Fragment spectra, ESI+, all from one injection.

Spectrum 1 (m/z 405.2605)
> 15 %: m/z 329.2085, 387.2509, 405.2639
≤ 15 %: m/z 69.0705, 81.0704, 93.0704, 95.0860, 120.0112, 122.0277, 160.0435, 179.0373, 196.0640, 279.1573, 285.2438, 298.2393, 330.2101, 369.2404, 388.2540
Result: Losses from the precursor: H2O to 387.2509, 2 H2O to 369.2404. Eluted at 4.2 min.

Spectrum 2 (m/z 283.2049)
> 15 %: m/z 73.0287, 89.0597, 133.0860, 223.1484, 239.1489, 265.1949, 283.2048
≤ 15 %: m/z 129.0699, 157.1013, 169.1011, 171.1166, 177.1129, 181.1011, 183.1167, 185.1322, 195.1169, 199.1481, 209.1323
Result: Composition C20H27O+; not identified further. Eluted at 4.3 min.

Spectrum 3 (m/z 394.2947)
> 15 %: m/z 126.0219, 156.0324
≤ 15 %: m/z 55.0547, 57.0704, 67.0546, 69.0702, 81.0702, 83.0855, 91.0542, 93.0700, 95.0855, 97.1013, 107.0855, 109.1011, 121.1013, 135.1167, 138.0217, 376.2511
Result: Composition C23H40NO4+; not identified further. A better scan would help confirm this. Some main peaks are unassigned, so the spectrum may be mixed. Eluted at 4.4 min.

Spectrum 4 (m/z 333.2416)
> 15 %: m/z 67.0545 [C5H7+], 69.0701 [C5H9+], 76.0395, 77.0429, 78.0435, 79.0544 [C6H7+], 81.0700 [C6H9+], 83.0855 [C6H11+], 91.0541 [C7H7+], 93.0699 [C7H9+], 95.0855 [C7H11+], 105.0698 [C8H9+], 107.0854 [C8H11+], 119.0855 [C9H11+], 131.0855 [C10H11+], 145.1011 [C11H13+], 301.2151 [C20H29O2+ (CH4O lost)], 333.2404 [precursor]
Result: Composition C21H33O3+; not identified further. Estimated probability 0.97. Eluted at 4.5 min.

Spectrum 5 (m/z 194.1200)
> 15 %: m/z 89.0597, 135.0440 [C8H7O2+ (C3H9N lost)], 194.1174 [precursor]
≤ 15 %: m/z 58.0655 [C3H8N+], 87.0441, 93.0697, 95.0490 [C6H7O+ (C5H9NO lost)], 107.0490 [C7H7O+ (C4H9NO lost)], 111.9684, 119.0853, 129.9786, 130.0167, 133.0859, 133.1010 [C10H13+ (CH3NO2 lost)], 135.1167, 136.0472, 147.1166, 167.0699
Result: C11H16NO2+; most likely C11H15NO2 as [M+H]+. No structure assigned. Estimated probability 0.82. Eluted at 4.5 min.
Possible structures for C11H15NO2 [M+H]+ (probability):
0.20 Butyl 4-aminobenzoate, CCCCOC(=O)c1ccc(N)cc1
0.04 pentyl pyridine-4-carboxylate, CCCCCOC(=O)c1ccncc1
0.76 none of these

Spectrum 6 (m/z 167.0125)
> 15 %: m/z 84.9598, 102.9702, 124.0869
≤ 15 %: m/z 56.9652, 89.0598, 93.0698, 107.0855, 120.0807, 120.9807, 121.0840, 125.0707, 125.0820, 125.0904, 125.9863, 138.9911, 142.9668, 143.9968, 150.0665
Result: Reads as calcium adduct ion (CaC5H7N2O2+). Estimated probability 0.89. Eluted at 4.5 min.

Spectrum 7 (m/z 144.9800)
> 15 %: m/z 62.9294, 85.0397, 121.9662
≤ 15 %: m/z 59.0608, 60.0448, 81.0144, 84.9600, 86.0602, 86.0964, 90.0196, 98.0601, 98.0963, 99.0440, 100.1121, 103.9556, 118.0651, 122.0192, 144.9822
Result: Not annotated. Eluted at 4.6 min.

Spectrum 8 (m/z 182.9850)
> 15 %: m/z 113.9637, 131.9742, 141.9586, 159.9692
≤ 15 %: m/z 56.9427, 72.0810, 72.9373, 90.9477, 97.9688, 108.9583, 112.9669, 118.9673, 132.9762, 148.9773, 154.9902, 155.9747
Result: Likely inorganic or metal-containing ion. Estimated probability 0.80. Eluted at 4.6 min.

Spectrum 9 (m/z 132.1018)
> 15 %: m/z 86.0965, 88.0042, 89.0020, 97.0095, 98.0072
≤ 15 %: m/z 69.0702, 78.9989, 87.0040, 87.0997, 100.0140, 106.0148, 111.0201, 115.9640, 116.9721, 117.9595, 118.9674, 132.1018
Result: C6H14NO2+; most likely C6H13NO2 as [M+H]+. No structure assigned. Some main peaks are unassigned, so the spectrum may be mixed. Eluted at 4.7 min.

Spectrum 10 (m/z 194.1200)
> 15 %: m/z 58.0655 [C3H8N+], 89.0597, 135.0440 [C8H7O2+ (C3H9N lost)], 194.1174 [precursor]
≤ 15 %: m/z 59.0734, 87.0440, 95.0491, 107.0490 [C7H7O+ (C4H9NO lost)], 107.0704, 111.9680, 129.9788, 130.0167, 133.0860, 135.0915, 135.1164, 136.0477, 149.0590, 152.0814
Result: C11H16NO2+; most likely C11H15NO2 as [M+H]+. No structure assigned. Estimated probability 0.83. Eluted at 4.7 min.
Possible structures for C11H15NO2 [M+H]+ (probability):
0.20 Butyl 4-aminobenzoate, CCCCOC(=O)c1ccc(N)cc1
0.04 pentyl pyridine-4-carboxylate, CCCCCOC(=O)c1ccncc1
0.76 none of these

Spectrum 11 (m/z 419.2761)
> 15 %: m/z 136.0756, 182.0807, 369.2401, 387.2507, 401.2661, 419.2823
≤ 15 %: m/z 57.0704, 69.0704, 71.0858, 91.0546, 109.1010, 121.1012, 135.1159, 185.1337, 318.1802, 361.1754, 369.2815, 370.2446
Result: Losses from the precursor: H2O to 401.2661, CH4O to 387.2507. Small ions: 71.0858 C5H11+. Tentative formulas, best first: C20H39N2O7+, score 0.24. Eluted at 4.8 min.

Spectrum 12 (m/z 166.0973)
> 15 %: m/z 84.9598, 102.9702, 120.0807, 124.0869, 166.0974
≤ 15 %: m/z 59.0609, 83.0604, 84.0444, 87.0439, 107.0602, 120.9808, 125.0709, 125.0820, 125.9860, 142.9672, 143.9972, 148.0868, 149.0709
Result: C8H12N3O+; most likely C8H11N3O as [M+H]+. No structure assigned. Eluted at 4.8 min.

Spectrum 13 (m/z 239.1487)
> 15 %: m/z 73.0286 [C3H5O2+], 89.0597 [C4H9O2+ (*CCOCCO)], 133.0859 [C6H13O3+ (*CCOCCOCCO)]
≤ 15 %: m/z 57.0703, 87.0440 [C4H7O2+], 90.9767, 107.0703, 107.0848, 109.1017, 151.0963, 177.1120, 195.1227 [C8H19O5+ (C2H4O lost)], 223.1174, 226.9151, 239.1484 [precursor]
Result: [M+H]+ of C10H22O6, probably pentaethylene glycol, OCCOCCOCCOCCOCCO. Class: Organooxygen compounds. Estimated probability 0.88. Eluted at 4.8 min.
Possible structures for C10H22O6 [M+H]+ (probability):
0.88 pentaethylene glycol, OCCOCCOCCOCCOCCO
0.12 none of these

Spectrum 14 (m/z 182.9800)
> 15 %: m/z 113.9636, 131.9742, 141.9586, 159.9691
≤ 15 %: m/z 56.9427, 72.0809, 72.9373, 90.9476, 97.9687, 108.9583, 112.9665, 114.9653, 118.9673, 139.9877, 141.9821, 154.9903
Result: Likely inorganic or metal-containing ion. Estimated probability 0.80. Eluted at 4.8 min.

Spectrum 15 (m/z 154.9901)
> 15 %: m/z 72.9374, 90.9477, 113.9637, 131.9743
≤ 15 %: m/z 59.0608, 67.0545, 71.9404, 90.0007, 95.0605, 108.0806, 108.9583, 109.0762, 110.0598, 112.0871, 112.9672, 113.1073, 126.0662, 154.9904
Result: Likely inorganic or metal-containing ion. Estimated probability 0.80. Eluted at 4.9 min.

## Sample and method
Source given for the study: environmental samples
Instrument: Q Exactive
Preparation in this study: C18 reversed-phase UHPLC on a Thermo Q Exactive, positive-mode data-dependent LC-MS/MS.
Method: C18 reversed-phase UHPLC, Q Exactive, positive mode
Data set: EMP 500 Metabolomics
